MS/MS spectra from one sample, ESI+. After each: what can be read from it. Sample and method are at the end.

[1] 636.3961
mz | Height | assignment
81.071 | 23 | 
83.086 | 20 | C6H11+
87.045 | 32 | C4H7O2+
89.061 | 100 | 
93.070 | 19 | C7H9+
95.086 | 21 | C7H11+
97.102 | 37 | C7H13+
107.086 | 28 | C8H11+
109.102 | 22 | C8H13+
123.081 | 22 | C8H11O+
125.098 | 72 | 
133.086 | 62 | 
133.103 | 20 | 
135.080 | 28 | 
189.115 | 57 | C12H15NO+•
227.128 | 74 | C12H19O4+
245.142 | 25 | C15H19NO2+•
636.389 | 28 | 
What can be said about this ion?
Best ion formula, uncertain: C31H58NO12+. This scan alone may not settle the call. Confidence 0.89. Retention time: 281 s.

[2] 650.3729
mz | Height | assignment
89.060 | 37 | C4H9O2+
97.102 | 35 | C7H13+
107.086 | 14 | C8H11+
109.102 | 23 | C8H13+
125.096 | 59 | C8H13O+
133.086 | 19 | 
171.102 | 18 | C9H15O3+
173.117 | 20 | C9H17O3+
189.112 | 59 | C9H17O4+
227.128 | 100 | C12H19O4+
228.131 | 16 | 
245.138 | 16 | C12H21O5+
397.222 | 19 | C21H33O7+
399.238 | 21 | C21H35O7+
415.232 | 27 | C21H35O8+
427.232 | 26 | C22H35O8+
445.243 | 36 | C22H37O9+
569.331 | 15 | C30H49O10+ (loss of CH7NO3)
Which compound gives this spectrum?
Best ion formula, uncertain: C31H56NO13+. Retention time: 281 s.

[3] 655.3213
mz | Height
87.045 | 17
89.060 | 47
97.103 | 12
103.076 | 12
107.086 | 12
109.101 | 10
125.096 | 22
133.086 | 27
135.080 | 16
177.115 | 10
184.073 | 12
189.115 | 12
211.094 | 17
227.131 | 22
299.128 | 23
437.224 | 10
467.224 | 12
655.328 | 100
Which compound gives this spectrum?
Fragments with one fitting formula: 125.096 C8H13O+, 109.101 C8H13+, 107.086 C8H11+, 103.076 C5H11O2+, 89.060 C4H9O2+, 87.045 C4H7O2+. Commonly read as 89.060 (polyethylene glycol unit), though other structures fit. Retention time: 282 s.

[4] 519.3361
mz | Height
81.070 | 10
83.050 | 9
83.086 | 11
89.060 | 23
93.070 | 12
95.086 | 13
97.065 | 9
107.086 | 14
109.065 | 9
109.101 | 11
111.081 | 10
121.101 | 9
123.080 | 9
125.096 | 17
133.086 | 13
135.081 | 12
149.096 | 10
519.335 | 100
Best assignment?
Fragments with one fitting formula: 125.096 C8H13O+, 121.101 C9H13+, 111.081 C7H11O+, 109.101 C8H13+, 109.065 C7H9O+, 107.086 C8H11+, 97.065 C6H9O+, 95.086 C7H11+, 93.070 C7H9+, 89.060 C4H9O2+, 83.086 C6H11+, 83.050 C5H7O+, 81.070 C6H9+. Commonly read as 89.060 (polyethylene glycol unit), though other structures fit. Retention time: 282 s.

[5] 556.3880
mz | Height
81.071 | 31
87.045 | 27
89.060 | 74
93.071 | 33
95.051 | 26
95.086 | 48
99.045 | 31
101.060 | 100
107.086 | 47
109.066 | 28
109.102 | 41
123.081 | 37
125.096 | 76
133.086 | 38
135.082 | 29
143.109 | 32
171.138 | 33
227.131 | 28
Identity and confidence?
Fragments with one fitting formula: 123.081 C8H11O+, 109.102 C8H13+, 107.086 C8H11+, 101.060 C5H9O2+, 99.045 C5H7O2+, 95.086 C7H11+, 89.060 C4H9O2+. Commonly read as 89.060 (polyethylene glycol unit), though other structures fit. Retention time: 282 s.

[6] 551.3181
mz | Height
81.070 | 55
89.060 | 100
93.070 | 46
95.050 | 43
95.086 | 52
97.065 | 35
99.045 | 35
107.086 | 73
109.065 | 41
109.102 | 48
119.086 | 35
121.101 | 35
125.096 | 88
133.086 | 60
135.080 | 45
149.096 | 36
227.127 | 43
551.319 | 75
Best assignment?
Fragments with one fitting formula: 125.096 C8H13O+, 121.101 C9H13+, 119.086 C9H11+, 109.102 C8H13+, 109.065 C7H9O+, 107.086 C8H11+, 99.045 C5H7O2+, 97.065 C6H9O+, 95.086 C7H11+, 95.050 C6H7O+, 93.070 C7H9+, 89.060 C4H9O2+, 81.070 C6H9+. Commonly read as 89.060 (polyethylene glycol unit), though other structures fit. Formula candidates: C25H47N2O11+ (score 0.24, explains 95%). Retention time: 282 s.

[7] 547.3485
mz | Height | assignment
79.055 | 13 | C6H7+
83.086 | 17 | C6H11+
97.102 | 66 | C7H13+
107.086 | 23 | C8H11+
125.096 | 100 | C8H13O+
143.107 | 22 | C8H15O2+
153.091 | 12 | C9H13O2+
171.101 | 11 | C9H15O3+
189.112 | 78 | C9H17O4+
217.143 | 18 | C11H21O4+
227.127 | 24 | C12H19O4+
245.138 | 22 | C12H21O5+
359.242 | 23 | C19H35O6+
369.227 | 27 | C20H33O6+
387.237 | 56 | C20H35O7+
388.241 | 15 | 
529.337 | 15 | C28H49O9+ (loss of H2O)
547.347 | 44 | C28H51O10+ precursor
Which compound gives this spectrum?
Likely formula C28H50O10 ([M+H]+, ion C28H51O10+). Confidence 0.85. Retention time: 283 s.

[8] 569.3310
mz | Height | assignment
81.071 | 5 | 
83.086 | 4 | C6H11+
89.060 | 8 | C4H9O2+
95.086 | 4 | C7H11+
97.102 | 9 | C7H13+
101.060 | 13 | C5H9O2+
107.086 | 8 | C8H11+
125.096 | 16 | C8H13O+
133.086 | 5 | 
181.122 | 6 | C11H17O2+
183.100 | 6 | C8H16NaO3+
189.112 | 6 | C9H17O4+
211.094 | 6 | C9H16NaO4+
227.128 | 9 | C12H19O4+
381.225 | 15 | C19H34NaO6+
409.219 | 17 | C20H34NaO7+
410.223 | 4 | 
569.330 | 100 | C28H50NaO10+ precursor
Which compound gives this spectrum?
Likely formula C28H50O10 ([M+Na]+, ion C28H50NaO10+). This ion alone may not settle the call. Confidence 0.85. Retention time: 283 s.

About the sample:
Source given for the study: environmental samples
Mass spectrometer: Q Exactive
Study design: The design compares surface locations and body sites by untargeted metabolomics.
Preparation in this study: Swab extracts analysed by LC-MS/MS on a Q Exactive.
Material: car surface swab
Data set: MS Human habitat Group 3
MassIVE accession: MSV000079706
